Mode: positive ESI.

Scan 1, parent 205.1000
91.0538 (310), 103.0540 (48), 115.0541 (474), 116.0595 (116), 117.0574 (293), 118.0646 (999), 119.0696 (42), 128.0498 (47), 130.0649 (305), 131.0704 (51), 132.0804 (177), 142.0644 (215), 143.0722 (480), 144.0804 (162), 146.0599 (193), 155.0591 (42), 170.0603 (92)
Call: Tentatively Tryptophan, NC(Cc1c[nH]c2ccccc12)C(=O)O (C11H12N2O2, [M+H]+). (p = 0.51). Retention 2.5 min.
Annotated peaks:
  91.0538 C7H7+
  103.0540 C8H7+
  115.0541 C9H7+ (loss of C2H6N2O2)
  118.0646 C8H8N+ (loss of C3H5NO2)
  128.0498 C9H6N+ (loss of C2H7NO2)
  130.0649 C9H8N+ (loss of C2H5NO2)
  132.0804 C9H10N+ (loss of C2H3NO2)
  142.0644 C10H8N+ (loss of CH5NO2)
  144.0804 C10H10N+ (loss of CH3NO2)
  146.0599 C9H8NO+ (loss of C2H5NO)
  155.0591 C10H7N2+ (loss of CH6O2)
  170.0603 C11H8NO+ (loss of H2O + NH3)
Chance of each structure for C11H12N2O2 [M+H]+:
  Tryptophan, NC(Cc1c[nH]c2ccccc12)C(=O)O 51%
  none of these 49%

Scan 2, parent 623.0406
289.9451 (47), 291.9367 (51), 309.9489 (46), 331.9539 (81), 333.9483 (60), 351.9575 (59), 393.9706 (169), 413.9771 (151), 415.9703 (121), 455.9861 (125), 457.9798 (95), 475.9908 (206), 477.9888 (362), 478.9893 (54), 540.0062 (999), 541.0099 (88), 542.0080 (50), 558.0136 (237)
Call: Likely inorganic or metal-containing ion. This scan alone may not settle the call. (p = 0.76). Retention 2.7 min.

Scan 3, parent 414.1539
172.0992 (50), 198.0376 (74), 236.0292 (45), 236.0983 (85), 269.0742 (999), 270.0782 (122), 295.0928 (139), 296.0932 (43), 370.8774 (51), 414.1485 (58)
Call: C21H24N3O4S+; most likely C21H23N3O4S as [M+H]+. No structure assigned. Likely class: Benzothiazepines. This scan alone may not settle the call. (p = 0.89). Retention 3.1 min.
Annotated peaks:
  198.0376 C12H8NS+
  269.0742 C15H13N2OS+
  295.0928 C18H15O4+
  414.1485 C21H24N3O4S+ precursor
Chance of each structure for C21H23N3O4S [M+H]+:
  O=C(O)COCCN1CCN(C2=Nc3ccc(O)cc3Sc3ccccc32)CC1 (in silico) 13%
  none of these 87%

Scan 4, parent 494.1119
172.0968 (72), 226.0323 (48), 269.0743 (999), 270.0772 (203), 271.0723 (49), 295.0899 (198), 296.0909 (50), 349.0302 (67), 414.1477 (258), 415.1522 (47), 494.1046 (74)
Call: C21H24N3O7S2+; most likely C21H23N3O7S2 as [M+H]+. No structure assigned. This scan alone may not settle the call. (p = 0.74). Retention 3.2 min.
Annotated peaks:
  172.0968 C8H14NO3+
  414.1477 C21H24N3O4S+ (loss of SO3)
  494.1046 C21H24N3O7S2+ precursor

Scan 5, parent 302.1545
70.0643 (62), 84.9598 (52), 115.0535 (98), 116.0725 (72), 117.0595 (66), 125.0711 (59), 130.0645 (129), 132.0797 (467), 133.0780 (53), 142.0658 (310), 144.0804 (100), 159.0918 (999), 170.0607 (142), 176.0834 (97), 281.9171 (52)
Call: [M+H]+ of C16H19N3O3; probably trp-pro, NC(Cc1c[nH]c2ccccc12)C(=O)N1CCCC1C(=O)O or a near isomer. Likely class: Carboxylic acids and derivatives. This scan alone may not settle the call. (p = 0.78). Retention 3.3 min.
Annotated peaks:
  70.0643 C4H8N+
  115.0535 C9H7+
  125.0711 C6H9N2O+
  130.0645 C9H8N+
  132.0797 C9H10N+
  142.0658 C10H8N+
  144.0804 C10H10N+
  159.0918 C10H11N2+
  170.0607 C11H8NO+
Chance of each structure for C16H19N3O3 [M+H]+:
  trp-pro, NC(Cc1c[nH]c2ccccc12)C(=O)N1CCCC1C(=O)O 78%
  none of these 22%

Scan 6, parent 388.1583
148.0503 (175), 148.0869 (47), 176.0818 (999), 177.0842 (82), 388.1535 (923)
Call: Tentatively 4'-hydroxytrazodone, O=c1n(CCCN2CCN(c3ccc(O)c(Cl)c3)CC2)nc2ccccn12 (C19H22ClN5O2, [M+H]+). Likely class: Diazinanes. (p = 0.63). Retention 3.4 min.
Chance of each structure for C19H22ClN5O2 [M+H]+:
  4'-hydroxytrazodone, O=c1n(CCCN2CCN(c3ccc(O)c(Cl)c3)CC2)nc2ccccn12 63%
  O=c1n(CCC[N+]2([O-])CCN(c3cccc(Cl)c3)CC2)nc2ccccn12 4%
  none of these 33%

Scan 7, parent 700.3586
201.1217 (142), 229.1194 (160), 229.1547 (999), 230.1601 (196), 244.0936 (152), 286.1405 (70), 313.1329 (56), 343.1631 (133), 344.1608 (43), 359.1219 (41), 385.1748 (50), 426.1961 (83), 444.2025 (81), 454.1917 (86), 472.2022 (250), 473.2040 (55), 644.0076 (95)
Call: Ion formula probably C30H50N7O12+. (p = 0.69). Retention 3.5 min.
Annotated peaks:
  201.1217 C9H17N2O3+
  229.1547 C11H21N2O3+

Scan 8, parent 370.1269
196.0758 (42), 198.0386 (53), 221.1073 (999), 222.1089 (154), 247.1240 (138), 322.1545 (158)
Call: C19H20N3O3S+; most likely C19H19N3O3S as [M+H]+. No structure assigned. This scan alone may not settle the call. (p = 0.89). Retention 3.8 min.
Annotated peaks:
  322.1545 C19H20N3O2+ (loss of OS)
Chance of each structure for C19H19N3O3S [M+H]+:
  O=C(O)CN1CCN(C2=Nc3ccccc3S(=O)c3ccccc32)CC1 (in silico) 18%
  none of these 82%

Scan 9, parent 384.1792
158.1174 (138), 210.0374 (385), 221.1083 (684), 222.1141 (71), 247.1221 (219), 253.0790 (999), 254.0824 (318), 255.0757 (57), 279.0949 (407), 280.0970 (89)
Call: Tentatively Quetiapine, OCCOCCN1CCN(C2=Nc3ccccc3Sc3ccccc32)CC1 (C21H25N3O2S, [M+H]+). (p = 0.56). Retention 3.8 min.
Annotated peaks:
  158.1174 C8H16NO2+
  210.0374 C13H8NS+
  253.0790 C15H13N2S+
  279.0949 C17H15N2S+
Chance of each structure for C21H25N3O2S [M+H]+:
  Quetiapine, OCCOCCN1CCN(C2=Nc3ccccc3Sc3ccccc32)CC1 56%
  none of these 44%

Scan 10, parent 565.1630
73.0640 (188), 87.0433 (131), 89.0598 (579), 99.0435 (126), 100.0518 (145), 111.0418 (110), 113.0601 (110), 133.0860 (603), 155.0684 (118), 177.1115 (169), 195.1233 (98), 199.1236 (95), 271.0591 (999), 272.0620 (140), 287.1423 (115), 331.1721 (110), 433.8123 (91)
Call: Composition C26H29O14+; not identified further. This scan alone may not settle the call. (p = 0.96). Retention 3.9 min.
Annotated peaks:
  73.0640 C4H9O+
  87.0433 C4H7O2+
  89.0598 C4H9O2+
  99.0435 C5H7O2+
  111.0418 C6H7O2+
  113.0601 C6H9O2+
  133.0860 C6H13O3+
  155.0684 C8H11O3+
  177.1115 C8H17O4+
  195.1233 C8H19O5+
  271.0591 C15H11O5+
  287.1423 C21H19O+
Chance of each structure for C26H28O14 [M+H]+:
  Apiin, O=c1cc(-c2ccc(O)cc2)oc2cc(OC3OC(CO)C(O)C(O)C3OC3OCC(O)(CO)C3O)cc(O)c12 10%
  none of these 90%

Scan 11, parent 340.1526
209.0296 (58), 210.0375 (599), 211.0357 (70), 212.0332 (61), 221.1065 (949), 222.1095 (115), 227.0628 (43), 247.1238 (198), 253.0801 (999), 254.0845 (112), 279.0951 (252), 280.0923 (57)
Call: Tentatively Quetiapine Hydroxy Impurity, OCCN1CCN(C2=Nc3ccccc3Sc3ccccc32)CC1 (C19H21N3OS, [M+H]+). Likely class: Benzothiazepines. (p = 0.67). Retention 4.1 min.
Annotated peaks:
  210.0375 C13H8NS+
  221.1065 C15H13N2+
  227.0628 C13H11N2S+
  253.0801 C15H13N2S+ (loss of C4H9NO)
  279.0951 C17H15N2S+ (loss of C2H7NO)
Chance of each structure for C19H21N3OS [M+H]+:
  Quetiapine Hydroxy Impurity, OCCN1CCN(C2=Nc3ccccc3Sc3ccccc32)CC1 67%
  [CH2-][S+]1C2=C(C=C=C2)C(N2CCN(CCO)CC2)=Nc2ccccc21 (in silico) 3%
  none of these 30%

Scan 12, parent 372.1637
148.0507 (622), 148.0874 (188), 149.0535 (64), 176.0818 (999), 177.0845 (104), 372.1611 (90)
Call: Tentatively Trazodone, O=c1n(CCCN2CCN(c3cccc(Cl)c3)CC2)nc2ccccn12 (C19H22ClN5O, [M+H]+). (p = 0.56). Retention 4.2 min.
Chance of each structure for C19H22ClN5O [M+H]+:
  Trazodone, O=c1n(CCCN2CCN(c3cccc(Cl)c3)CC2)nc2ccccn12 56%
  O=c1n(CCCN2CCN(c3ccc(Cl)cc3)CC2)nc2ccccn12 9%
  O=c1n(CCCN2CCN(c3ccccc3Cl)CC2)nc2ccccn12 4%
  none of these 31%

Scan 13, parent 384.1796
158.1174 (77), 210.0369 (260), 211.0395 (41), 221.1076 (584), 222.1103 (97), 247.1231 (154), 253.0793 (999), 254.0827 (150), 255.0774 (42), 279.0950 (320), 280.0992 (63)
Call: Tentatively Quetiapine, OCCOCCN1CCN(C2=Nc3ccccc3Sc3ccccc32)CC1 (C21H25N3O2S, [M+H]+). (p = 0.56). Retention 4.2 min.
Annotated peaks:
  158.1174 C8H16NO2+
  210.0369 C13H8NS+
  253.0793 C15H13N2S+
  279.0950 C17H15N2S+
Chance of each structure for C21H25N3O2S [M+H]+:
  Quetiapine, OCCOCCN1CCN(C2=Nc3ccccc3Sc3ccccc32)CC1 56%
  none of these 44%

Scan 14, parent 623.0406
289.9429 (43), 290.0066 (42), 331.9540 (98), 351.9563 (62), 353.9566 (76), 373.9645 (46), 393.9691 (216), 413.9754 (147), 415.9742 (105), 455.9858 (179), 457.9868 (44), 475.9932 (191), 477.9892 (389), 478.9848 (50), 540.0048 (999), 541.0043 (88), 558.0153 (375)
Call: Likely inorganic or metal-containing ion. This scan alone may not settle the call. (p = 0.75). Retention 4.3 min.

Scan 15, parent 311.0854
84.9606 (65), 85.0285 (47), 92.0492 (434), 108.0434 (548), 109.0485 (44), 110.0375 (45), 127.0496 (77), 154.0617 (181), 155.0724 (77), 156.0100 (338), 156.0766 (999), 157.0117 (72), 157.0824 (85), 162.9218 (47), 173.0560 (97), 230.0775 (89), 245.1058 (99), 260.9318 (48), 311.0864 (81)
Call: Likely Sulfadimethoxine, COc1cc(NS(=O)(=O)c2ccc(N)cc2)nc(OC)n1 (C12H14N4O4S, [M+H]+). Likely class: Benzene and substituted derivatives. (p = 0.78). Retention 4.3 min.
Annotated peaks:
  85.0285 C4H5O2+
  92.0492 C6H6N+
  108.0434 C6H6NO+
  127.0496 C5H7N2O2+
  156.0100 C6H6NO2S+
  156.0766 C6H10N3O2+
  173.0560 C6H9N2O4+
Chance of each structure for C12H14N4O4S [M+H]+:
  Sulfadimethoxine, COc1cc(NS(=O)(=O)c2ccc(N)cc2)nc(OC)n1 78%
  sulphamoprine, COc1cc(OC)nc(NS(=O)(=O)c2ccc(N)cc2)n1 9%
  Sulfadoxine, COc1ncnc(NS(=O)(=O)c2ccc(N)cc2)c1OC 5%
  none of these 8%

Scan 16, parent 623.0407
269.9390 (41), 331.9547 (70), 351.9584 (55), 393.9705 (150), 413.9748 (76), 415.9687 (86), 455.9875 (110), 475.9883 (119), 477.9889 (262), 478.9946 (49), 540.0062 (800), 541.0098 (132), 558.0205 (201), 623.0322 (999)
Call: Likely inorganic or metal-containing ion. This scan alone may not settle the call. (p = 0.76). Retention 4.8 min.

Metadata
Organism or sample type: Homo sapiens
MS platform: maXis
Preparation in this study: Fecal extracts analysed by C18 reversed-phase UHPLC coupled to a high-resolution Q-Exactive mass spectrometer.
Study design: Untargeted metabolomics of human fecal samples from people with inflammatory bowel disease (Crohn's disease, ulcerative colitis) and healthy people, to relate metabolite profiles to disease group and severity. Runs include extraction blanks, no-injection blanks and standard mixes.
Clinical group: Crohn's disease
Material: feces
Title: IBD Severity Part 2 Human Samples
Tags: Human, IBD, Fecal, Serum
Repository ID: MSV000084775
